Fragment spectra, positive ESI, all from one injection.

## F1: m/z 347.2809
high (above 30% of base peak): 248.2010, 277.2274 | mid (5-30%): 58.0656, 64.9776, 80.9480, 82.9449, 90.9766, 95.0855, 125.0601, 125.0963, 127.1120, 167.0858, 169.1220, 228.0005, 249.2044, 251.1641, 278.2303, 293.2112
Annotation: Formula candidates: C20H35N4O+ (55% of fragment height). Small ions: 125.0601 C7H9O2+, 95.0855 C7H11+, 58.0656 C3H8N+. It comes off at 215 s.

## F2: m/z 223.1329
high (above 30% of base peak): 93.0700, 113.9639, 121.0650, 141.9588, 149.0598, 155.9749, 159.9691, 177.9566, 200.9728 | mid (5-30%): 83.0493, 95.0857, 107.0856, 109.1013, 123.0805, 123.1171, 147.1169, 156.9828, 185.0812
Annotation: Assigned ions: 149.0598 C9H9O2+, 123.0805 C8H11O+, 121.0650 C8H9O+, 107.0856 C8H11+, 93.0700 C7H9+, 83.0493 C5H7O+. Likely formula C13H18O3 ([M+H]+, ion C13H19O3+). Confidence 0.86. It comes off at 238 s.

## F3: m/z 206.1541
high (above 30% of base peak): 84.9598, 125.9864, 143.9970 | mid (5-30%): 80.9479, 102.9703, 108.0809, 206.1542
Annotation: Tentative composition C13H20NO+. The call may need more than this one scan. Some main peaks are unassigned, so the spectrum may be mixed. It comes off at 268 s.

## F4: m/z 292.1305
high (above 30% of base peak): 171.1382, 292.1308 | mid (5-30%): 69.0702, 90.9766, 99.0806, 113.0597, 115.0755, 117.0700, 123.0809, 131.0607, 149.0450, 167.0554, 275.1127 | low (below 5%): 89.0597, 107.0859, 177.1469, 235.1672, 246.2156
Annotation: Ion formula C17H19NNaO2+; adduct and structure open. Another ion of the same compound would help confirm this. It comes off at 265 s.

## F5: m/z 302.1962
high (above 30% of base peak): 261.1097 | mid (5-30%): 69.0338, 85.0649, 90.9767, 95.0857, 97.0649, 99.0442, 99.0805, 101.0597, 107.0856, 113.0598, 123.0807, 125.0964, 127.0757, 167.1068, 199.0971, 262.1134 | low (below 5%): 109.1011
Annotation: Tentative composition C15H28NO5+. Some main peaks are unassigned, so the spectrum may be mixed. It comes off at 238 s.

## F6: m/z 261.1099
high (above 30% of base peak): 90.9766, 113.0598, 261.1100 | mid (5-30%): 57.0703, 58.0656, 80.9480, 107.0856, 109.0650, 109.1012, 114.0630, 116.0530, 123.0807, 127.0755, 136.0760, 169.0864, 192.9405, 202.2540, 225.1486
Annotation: Assigned ions: 169.0864 C9H13O3+, 123.0807 C8H11O+, 113.0598 C6H9O2+. Tentative composition C13H18NaO4+. Confidence 0.57. It comes off at 272 s.

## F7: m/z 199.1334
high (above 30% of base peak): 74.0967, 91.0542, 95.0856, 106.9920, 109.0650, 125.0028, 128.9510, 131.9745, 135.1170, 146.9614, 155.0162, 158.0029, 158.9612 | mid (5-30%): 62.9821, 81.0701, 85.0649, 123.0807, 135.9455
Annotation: Tentative composition C11H19O3+. Another ion of the same compound would help confirm this. Some main peaks are unassigned, so the spectrum may be mixed. It comes off at 223 s.

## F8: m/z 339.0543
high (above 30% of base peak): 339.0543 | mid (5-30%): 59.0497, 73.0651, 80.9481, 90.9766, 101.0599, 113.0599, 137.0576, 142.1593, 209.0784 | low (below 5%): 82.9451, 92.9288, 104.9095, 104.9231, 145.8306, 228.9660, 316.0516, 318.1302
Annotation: Small ions: 73.0651 C4H9O+, 59.0497 C3H7O+. It comes off at 245 s.

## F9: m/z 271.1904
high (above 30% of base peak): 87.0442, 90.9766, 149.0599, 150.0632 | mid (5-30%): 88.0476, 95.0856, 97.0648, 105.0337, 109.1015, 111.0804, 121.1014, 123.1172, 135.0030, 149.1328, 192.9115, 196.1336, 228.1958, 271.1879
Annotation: Tentative composition C15H27O4+. Confidence 0.83. It comes off at 241 s.

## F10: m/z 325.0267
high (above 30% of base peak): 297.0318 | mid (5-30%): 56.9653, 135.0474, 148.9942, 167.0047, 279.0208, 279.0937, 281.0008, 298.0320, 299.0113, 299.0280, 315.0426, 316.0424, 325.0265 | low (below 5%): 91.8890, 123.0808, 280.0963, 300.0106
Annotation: Likely calcium adduct ion: CaC9H17O8S+. Confidence 0.63. It comes off at 250 s.

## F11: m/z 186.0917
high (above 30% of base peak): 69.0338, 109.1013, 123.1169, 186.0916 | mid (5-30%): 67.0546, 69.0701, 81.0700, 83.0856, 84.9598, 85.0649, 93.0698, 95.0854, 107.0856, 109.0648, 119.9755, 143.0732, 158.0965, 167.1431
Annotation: Tentative composition C12H12NO+. The call may need more than this one scan. It comes off at 232 s.

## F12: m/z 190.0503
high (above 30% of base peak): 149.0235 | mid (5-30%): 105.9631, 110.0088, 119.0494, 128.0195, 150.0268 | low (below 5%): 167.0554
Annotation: Tentative composition C10H8NO3+. Confidence 0.53. It comes off at 270 s.

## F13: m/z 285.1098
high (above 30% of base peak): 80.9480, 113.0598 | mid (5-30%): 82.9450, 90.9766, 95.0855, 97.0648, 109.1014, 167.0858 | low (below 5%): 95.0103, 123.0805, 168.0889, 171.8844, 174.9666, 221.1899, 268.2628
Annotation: [M+K]+ of C12H22O5; best candidate, uncertain: dibutyl (s)-malate, CCCCOC(=O)CC(O)C(=O)OCCCC. Another ion of the same compound would help confirm this. Confidence 0.59. It comes off at 273 s.

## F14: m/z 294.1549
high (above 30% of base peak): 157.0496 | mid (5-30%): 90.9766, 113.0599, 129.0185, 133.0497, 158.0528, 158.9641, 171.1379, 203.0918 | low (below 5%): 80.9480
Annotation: [M+NH4]+ of C12H20O7, probably Triethyl citrate, CCOC(=O)CC(O)(CC(=O)OCC)C(=O)OCC. Class: Carboxylic acids and derivatives. Confidence 0.88. It comes off at 221 s.
Possible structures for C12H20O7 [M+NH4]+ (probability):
  Triethyl citrate, CCOC(=O)CC(O)(CC(=O)OCC)C(=O)OCC 88%
  not listed 12%

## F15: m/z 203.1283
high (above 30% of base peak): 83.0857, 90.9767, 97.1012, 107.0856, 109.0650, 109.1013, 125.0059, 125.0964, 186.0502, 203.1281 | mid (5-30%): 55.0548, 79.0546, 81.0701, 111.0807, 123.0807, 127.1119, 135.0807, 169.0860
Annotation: Assigned ions: 125.0964 C8H13O+, 109.1013 C8H13+, 109.0650 C7H9O+, 107.0856 C8H11+, 97.1012 C7H13+, 83.0857 C6H11+. Likely formula C10H18O4 ([M+H]+, ion C10H19O4+). Confidence 0.90. It comes off at 225 s.

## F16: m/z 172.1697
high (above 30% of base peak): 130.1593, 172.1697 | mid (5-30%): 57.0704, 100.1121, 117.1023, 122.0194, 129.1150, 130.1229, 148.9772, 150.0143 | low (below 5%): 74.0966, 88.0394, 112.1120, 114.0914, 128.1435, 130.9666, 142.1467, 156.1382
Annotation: Likely formula C10H21NO ([M+H]+, ion C10H22NO+). Confidence 0.87. It comes off at 225 s.

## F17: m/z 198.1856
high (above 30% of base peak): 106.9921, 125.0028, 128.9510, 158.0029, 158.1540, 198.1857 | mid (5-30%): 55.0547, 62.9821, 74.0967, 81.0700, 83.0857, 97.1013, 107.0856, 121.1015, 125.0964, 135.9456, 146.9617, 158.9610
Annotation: Tentative composition C12H24NO+. The call may need more than this one scan. It comes off at 244 s.

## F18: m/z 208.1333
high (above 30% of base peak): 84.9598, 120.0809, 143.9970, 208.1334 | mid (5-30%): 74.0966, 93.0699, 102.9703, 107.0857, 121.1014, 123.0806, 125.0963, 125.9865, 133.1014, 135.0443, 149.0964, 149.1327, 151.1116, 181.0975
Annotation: Fragment formulas: 149.1327 C11H17+, 135.0443 C8H7O2+, 123.0806 C8H11O+, 120.0809 C8H10N+. Tentative composition C12H18NO2+. It comes off at 228 s.

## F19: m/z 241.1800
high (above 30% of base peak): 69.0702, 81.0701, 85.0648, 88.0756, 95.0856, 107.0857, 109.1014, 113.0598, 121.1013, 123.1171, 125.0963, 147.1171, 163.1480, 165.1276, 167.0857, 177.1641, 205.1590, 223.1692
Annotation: Mass differences fit H2O to 223.1692, 2 H2O to 205.1590, CH2O2 + H2O to 177.1641. Small ions: 163.1480 C12H19+, 123.1171 C9H15+, 121.1013 C9H13+, 109.1014 C8H13+, 107.0857 C8H11+, 95.0856 C7H11+, 81.0701 C6H9+, 69.0702 C5H9+. It comes off at 255 s.

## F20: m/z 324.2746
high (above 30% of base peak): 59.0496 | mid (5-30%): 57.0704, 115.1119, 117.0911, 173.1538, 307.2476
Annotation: Likely formula C16H34O5 ([M+NH4]+, ion C16H38NO5+). Confidence 0.98. It comes off at 271 s.
Possible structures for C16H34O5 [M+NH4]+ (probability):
  CCCCOCC(C)OCC(C)OCC(C)OCC(C)O 30%
  3-[3-[3-(3-butoxypropoxy)propoxy]propoxy]propan-1-ol, CCCCOCCCOCCCOCCCOCCCO 21%
  2-[2-[2-(2-butoxypropoxy)propoxy]propoxy]propan-1-ol, CCCCOC(C)COC(C)COC(C)COC(C)CO 7%
  not listed 42%

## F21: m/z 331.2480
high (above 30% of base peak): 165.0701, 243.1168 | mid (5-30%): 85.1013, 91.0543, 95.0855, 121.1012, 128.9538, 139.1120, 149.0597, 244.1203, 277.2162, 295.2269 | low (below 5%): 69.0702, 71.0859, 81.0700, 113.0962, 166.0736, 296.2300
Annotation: Likely formula C18H34O5 ([M+H]+, ion C18H35O5+). Some main peaks are unassigned, so the spectrum may be mixed. It comes off at 246 s.

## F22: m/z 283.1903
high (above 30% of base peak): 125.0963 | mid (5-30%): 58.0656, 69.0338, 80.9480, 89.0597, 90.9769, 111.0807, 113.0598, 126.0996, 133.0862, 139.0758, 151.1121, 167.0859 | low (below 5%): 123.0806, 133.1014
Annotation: Likely formula C16H26O4 ([M+H]+, ion C16H27O4+). A better scan would help confirm this. Confidence 0.79. It comes off at 214 s.

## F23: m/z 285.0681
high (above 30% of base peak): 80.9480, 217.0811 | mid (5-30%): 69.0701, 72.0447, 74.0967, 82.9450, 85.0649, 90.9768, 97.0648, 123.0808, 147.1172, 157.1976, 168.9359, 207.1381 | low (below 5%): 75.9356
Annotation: Small ions: 74.0967 C4H12N+, 72.0447 C3H6NO+, 69.0701 C5H9+. It comes off at 219 s.

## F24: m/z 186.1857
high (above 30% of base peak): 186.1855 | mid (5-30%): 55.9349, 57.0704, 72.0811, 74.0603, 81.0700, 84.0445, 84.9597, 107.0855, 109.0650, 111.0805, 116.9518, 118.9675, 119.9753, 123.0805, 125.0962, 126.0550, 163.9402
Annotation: Tentative composition C11H24NO+. Some main peaks are unassigned, so the spectrum may be mixed. It comes off at 268 s.

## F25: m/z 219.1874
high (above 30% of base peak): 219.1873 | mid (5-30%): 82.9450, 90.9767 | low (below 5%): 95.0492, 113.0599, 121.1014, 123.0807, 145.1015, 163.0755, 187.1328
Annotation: Small ions: 121.1014 C9H13+. It comes off at 257 s.

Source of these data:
This injection: blank injection
